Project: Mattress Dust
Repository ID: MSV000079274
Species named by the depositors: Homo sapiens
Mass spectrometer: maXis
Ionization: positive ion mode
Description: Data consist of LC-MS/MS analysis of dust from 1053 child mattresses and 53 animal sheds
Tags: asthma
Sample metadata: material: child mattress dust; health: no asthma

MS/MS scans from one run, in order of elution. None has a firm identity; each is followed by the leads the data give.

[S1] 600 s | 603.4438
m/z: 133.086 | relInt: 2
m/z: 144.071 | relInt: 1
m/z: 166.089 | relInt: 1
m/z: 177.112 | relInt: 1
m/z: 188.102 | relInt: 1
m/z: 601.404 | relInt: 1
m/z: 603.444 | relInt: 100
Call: Tentative composition C31H64NaO9+. This scan alone may not settle the call.

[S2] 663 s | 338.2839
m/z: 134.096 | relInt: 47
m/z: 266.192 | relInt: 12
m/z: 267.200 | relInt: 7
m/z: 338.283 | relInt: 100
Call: [M+H]+ of C24H35N, probably CC(C)(C)CC(C)(C)c1ccc(Nc2ccc(C(C)(C)C)cc2)cc1. (p = 0.74).
Candidates for C24H35N [M+H]+, with the chance of each: CC(C)(C)CC(C)(C)c1ccc(Nc2ccc(C(C)(C)C)cc2)cc1 74% | other 26%
Peak formulas, by exact mass: 338.283 C24H36N+ precursor | 266.192 C19H24N+ (*C(C)(C)c1ccc(Nc2ccc(C(C)(C)C)cc2)cc1) | 134.096 C9H12N+

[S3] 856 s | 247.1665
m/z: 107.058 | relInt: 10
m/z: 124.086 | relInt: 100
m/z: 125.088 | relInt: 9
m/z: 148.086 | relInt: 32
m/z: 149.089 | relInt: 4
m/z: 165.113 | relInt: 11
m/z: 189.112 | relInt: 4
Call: Tentative composition C12H19N6+. (p = 0.74).
Peak formulas, by exact mass: 189.112 C10H13N4+ | 165.113 C8H13N4+ | 148.086 C8H10N3+ | 124.086 C6H10N3+
